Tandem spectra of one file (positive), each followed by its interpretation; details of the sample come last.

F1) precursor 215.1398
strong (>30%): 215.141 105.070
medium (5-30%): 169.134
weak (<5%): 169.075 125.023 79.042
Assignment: Precursor loses CH2O2 to 169.134. By mass alone: 169.134 C9H17N2O+, 105.070 C8H9+. Candidate ion formulas, none certain: C10H19N2O3+ (score 0.38, explains 73%). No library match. Retention time: 5.3 min.

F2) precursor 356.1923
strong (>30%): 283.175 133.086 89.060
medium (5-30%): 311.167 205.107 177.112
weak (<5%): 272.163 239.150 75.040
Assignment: Candidate ion formulas, none certain: C14H30NO9+ (score 0.78, explains 84%). If right, neutral C14H26O9, [M+NH4]+. If C14H30NO9+: fragments: 283.175 C12H27O7+, 239.150 C10H23O6+, 205.107 C9H17O5+, 177.112 C8H17O4+, 133.086 C6H13O3+, 89.060 C4H9O2+. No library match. Retention time: 7.2 min.

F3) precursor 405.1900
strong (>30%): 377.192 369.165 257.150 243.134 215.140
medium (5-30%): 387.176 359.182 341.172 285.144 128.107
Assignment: By mass alone: 128.107 C7H14NO+. Formula: undetermined. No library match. Retention time: 5.9 min.

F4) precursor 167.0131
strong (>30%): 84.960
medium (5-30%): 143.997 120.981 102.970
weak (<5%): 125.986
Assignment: Reads as inorganic or metal-containing ion. Retention time: 6.3 min.

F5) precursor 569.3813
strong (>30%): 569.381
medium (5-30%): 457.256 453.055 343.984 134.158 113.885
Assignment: Ion formula C33H54NaO6+; adduct and structure open. Another ion of the same compound would help confirm this. Retention time: 21.4 min.

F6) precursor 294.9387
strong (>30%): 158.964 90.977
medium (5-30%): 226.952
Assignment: Reads as inorganic or metal-containing ion. Retention time: 21.9 min.

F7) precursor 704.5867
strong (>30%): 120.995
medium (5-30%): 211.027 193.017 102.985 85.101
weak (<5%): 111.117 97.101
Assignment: By mass alone: 85.101 C6H13+. Candidate ion formulas, none certain: C40H82NO6S+ (score 0.17, explains 97%). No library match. Retention time: 21.8 min.

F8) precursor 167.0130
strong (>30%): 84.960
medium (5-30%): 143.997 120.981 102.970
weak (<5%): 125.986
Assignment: Reads as inorganic or metal-containing ion. Retention time: 14.4 min.

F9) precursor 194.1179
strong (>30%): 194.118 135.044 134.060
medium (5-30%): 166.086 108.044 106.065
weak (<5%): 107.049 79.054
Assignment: Ion formula C11H16NO2+; adduct and structure open. Retention time: 5.9 min.
Candidates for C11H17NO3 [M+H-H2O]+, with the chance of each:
- isoproterenol, CC(C)NCC(O)c1ccc(O)c(O)c1: 0.30
- none of these: 0.70
Peak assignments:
- m/z 79.054 C6H7+ (loss of C5H9NO2)
- m/z 106.065 C7H8N+ (loss of C4H8O2)
- m/z 107.049 C7H7O+ (loss of C4H9NO)
- m/z 108.044 C6H6NO+ (loss of C5H10O)
- m/z 134.060 C8H8NO+ (loss of C3H8O)
- m/z 135.044 C8H7O2+ (loss of C3H9N)
- m/z 166.086 C9H12NO2+ (loss of C2H4)
- m/z 194.118 precursor

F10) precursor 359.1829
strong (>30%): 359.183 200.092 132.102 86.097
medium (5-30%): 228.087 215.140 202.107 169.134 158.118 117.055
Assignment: By mass alone: 169.134 C9H17N2O+, 158.118 C8H16NO2+, 132.102 C6H14NO2+, 117.055 C5H9O3+, 86.097 C5H12N+. Candidate ion formulas, none certain: C16H27N2O7+ (score 0.32, explains 84%). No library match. Retention time: 5.6 min.

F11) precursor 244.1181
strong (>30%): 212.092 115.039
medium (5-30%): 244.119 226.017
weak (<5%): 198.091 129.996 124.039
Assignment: Ion formula C11H18NO5+; adduct and structure open. This scan alone may not settle the call. Retention time: 5.0 min.
Candidates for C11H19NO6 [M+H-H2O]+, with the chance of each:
- O=C1CCCCN1CC1(O)OC(CO)C(O)C1O (in silico): 0.07
- O=C1CCCCN1CC1(O)OCC(O)C(O)C1O (in silico): 0.03
- none of these: 0.90
Peak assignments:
- m/z 115.039 C5H7O3+ (loss of C6H11NO2)
- m/z 212.092 C10H14NO4+ (loss of CH4O)
- m/z 244.119 precursor

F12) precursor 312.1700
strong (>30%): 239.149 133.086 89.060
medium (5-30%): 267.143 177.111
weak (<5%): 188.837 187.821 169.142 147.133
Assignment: By mass alone: 133.086 C6H13O3+, 89.060 C4H9O2+. Formula: undetermined. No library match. Retention time: 6.6 min.

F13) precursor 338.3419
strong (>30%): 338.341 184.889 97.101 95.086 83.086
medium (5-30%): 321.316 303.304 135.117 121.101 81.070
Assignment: Tentatively the lipid FA 22:1 amide (C22H43NO, [M+H]+). Retention time: 19.7 min.
Peak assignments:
- m/z 81.070 C6H9+
- m/z 83.086 C6H11+
- m/z 95.086 C7H11+
- m/z 97.101 C7H13+
- m/z 121.101 C9H13+
- m/z 135.117 C10H15+
- m/z 303.304 C22H39+ (loss of H2O + NH3)
- m/z 321.316 C22H41O+ (loss of NH3)
- m/z 338.341 precursor

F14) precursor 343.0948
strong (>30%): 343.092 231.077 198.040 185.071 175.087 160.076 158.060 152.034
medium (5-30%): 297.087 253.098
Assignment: Ion C17H15N2O6+, likely [M+H]+ of C17H14N2O6; structure open. Retention time: 5.1 min.
Peak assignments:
- m/z 152.034 C7H6NO3+ (loss of C10H9NO3)
- m/z 158.060 C10H8NO+ (loss of C7H7NO5)
- m/z 160.076 C10H10NO+ (loss of C7H5NO5)
- m/z 175.087 C10H11N2O+ (loss of C7H4O5)
- m/z 185.071 C11H9N2O+ (loss of C6H6O5)
- m/z 198.040 C8H8NO5+ (loss of C9H7NO)
- m/z 231.077 C12H11N2O3+ (loss of C5H4O3)
- m/z 253.098 C15H13N2O2+ (loss of C2H2O4)
- m/z 297.087 C16H13N2O4+ (loss of CH2O2)
- m/z 343.092 precursor

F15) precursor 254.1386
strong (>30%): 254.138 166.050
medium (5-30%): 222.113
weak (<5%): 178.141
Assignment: Ion formula probably C13H20NO4+. Retention time: 6.7 min.
Peak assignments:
- m/z 166.050 C8H8NO3+ (loss of C5H12O)
- m/z 222.113 C12H16NO3+ (loss of CH4O)
- m/z 254.138 precursor

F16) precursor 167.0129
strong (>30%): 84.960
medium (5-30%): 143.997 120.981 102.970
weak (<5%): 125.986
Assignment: Reads as inorganic or metal-containing ion. Retention time: 17.5 min.

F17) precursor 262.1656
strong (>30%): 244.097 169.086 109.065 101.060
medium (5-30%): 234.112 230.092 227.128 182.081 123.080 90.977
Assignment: Ion C12H24NO5+, likely [M+NH4]+ of C12H20O5; structure open. This scan alone may not settle the call. Retention time: 5.4 min.
Peak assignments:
- m/z 101.060 C5H9O2+ (loss of C7H15NO3)
- m/z 109.065 C7H9O+ (loss of C5H15NO4)
- m/z 123.080 C8H11O+ (loss of C4H13NO4)
- m/z 169.086 C9H13O3+ (loss of C3H11NO2)
- m/z 182.081 C9H12NO3+ (loss of C3H12O2)
- m/z 227.128 C12H19O4+ (loss of H2O + NH3)

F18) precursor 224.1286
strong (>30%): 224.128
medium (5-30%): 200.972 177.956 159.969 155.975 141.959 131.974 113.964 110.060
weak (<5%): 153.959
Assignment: Ion formula C12H18NO3+; adduct and structure open. This scan alone may not settle the call. Retention time: 6.2 min.

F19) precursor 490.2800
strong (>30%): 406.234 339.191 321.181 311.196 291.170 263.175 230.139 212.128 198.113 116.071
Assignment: By mass alone: 116.071 C5H10NO2+. Formula: undetermined. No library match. Retention time: 5.3 min.

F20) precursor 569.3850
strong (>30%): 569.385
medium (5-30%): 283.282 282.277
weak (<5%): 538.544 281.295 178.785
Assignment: Ion formula probably C30H58NaO6S+. Another ion of the same compound would help confirm this. Retention time: 20.8 min.

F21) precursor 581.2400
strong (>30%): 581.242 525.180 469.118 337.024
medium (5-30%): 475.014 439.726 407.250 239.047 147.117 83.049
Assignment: By mass alone: 147.117 C11H15+, 83.049 C5H7O+. Formula: undetermined. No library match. Retention time: 19.1 min.

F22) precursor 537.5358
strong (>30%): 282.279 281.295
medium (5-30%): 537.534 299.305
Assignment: Tentatively N-[2-(hexadecanoylamino)ethyl]hexadecanamide, CCCCCCCCCCCCCCCC(=O)NCCNC(=O)CCCCCCCCCCCCCCC or a related isomer (C34H68N2O2, [M+H]+). Likely class: Fatty Acyls. Retention time: 21.5 min.
Candidates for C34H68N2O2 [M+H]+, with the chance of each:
- N-[2-(hexadecanoylamino)ethyl]hexadecanamide, CCCCCCCCCCCCCCCC(=O)NCCNC(=O)CCCCCCCCCCCCCCC: 0.58
- 2-hexyl-N-[2-(2-hexyldecanoylamino)ethyl]decanamide, CCCCCCCCC(CCCCCC)C(=O)NCCNC(=O)C(CCCCCC)CCCCCCCC: 0.04
- none of these: 0.38
Peak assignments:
- m/z 281.295 C18H37N2+
- m/z 282.279 C18H36NO+
- m/z 299.305 C18H39N2O+
- m/z 537.534 precursor

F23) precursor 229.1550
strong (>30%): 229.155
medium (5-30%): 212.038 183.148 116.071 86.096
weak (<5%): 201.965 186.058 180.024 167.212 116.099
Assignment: Ion formula probably C11H21N2O3+. Retention time: 5.4 min.

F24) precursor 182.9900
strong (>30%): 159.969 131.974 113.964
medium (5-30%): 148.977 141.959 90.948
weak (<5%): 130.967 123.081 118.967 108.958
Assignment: Reads as inorganic or metal-containing ion. Retention time: 7.6 min.

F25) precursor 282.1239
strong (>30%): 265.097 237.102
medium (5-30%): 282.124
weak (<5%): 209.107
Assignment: Ion C16H16N3O2+, likely [M+H]+ of C16H15N3O2; structure open. Retention time: 6.1 min.
Candidates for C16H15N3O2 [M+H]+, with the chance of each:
- O=C1NC(=Cc2c[nH]c3ccccc23)C(=O)N2CCCC12: 0.27
- none of these: 0.73
Peak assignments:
- m/z 237.102 C15H13N2O+ (loss of CH3NO)
- m/z 265.097 C16H13N2O2+ (loss of NH3)
- m/z 282.124 precursor

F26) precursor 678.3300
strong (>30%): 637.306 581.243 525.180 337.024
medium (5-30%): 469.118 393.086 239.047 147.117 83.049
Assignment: By mass alone: 147.117 C11H15+, 83.049 C5H7O+. Formula: undetermined. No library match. Retention time: 19.1 min.

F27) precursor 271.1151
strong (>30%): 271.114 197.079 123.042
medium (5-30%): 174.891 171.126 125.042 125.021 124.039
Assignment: Ion formula probably C11H20NaO6+. Retention time: 6.0 min.
Peak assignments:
- m/z 123.042 C5H8NaO2+ (loss of C6H12O4)
- m/z 125.021 C4H6NaO3+ (loss of C7H14O3)
- m/z 197.079 C8H14NaO4+ (loss of C3H6O2)
- m/z 271.114 precursor

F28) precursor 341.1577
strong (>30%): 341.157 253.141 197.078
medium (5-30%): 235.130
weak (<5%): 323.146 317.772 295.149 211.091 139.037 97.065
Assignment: Ion formula probably C15H26NaO7+. Retention time: 6.7 min.
Peak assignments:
- m/z 97.065 C6H9O+
- m/z 139.037 C5H8NaO3+
- m/z 197.078 C8H14NaO4+ (loss of C7H12O3)
- m/z 235.130 C12H20NaO3+ (loss of C3H6O4)
- m/z 253.141 C12H22NaO4+ (loss of C3H4O3)
- m/z 323.146 C15H24NaO6+ (loss of H2O)
- m/z 341.157 precursor

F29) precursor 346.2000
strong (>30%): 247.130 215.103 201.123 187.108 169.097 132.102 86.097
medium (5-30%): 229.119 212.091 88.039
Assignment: By mass alone: 169.097 C8H13N2O2+, 132.102 C6H14NO2+, 88.039 C3H6NO2+, 86.097 C5H12N+. Formula: undetermined. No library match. Retention time: 5.6 min.

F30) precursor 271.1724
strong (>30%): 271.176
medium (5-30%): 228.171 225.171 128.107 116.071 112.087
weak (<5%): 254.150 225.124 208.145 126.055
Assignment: By mass alone: 128.107 C7H14NO+, 116.071 C5H10NO2+. Formula: undetermined. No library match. Retention time: 5.0 min.

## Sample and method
Acquired on: Q-Exactive
Preparation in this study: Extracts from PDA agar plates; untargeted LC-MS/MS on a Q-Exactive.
Sample: medium: PDA agar; run type: medium control
Title: Fusarium - Serratia Interaction
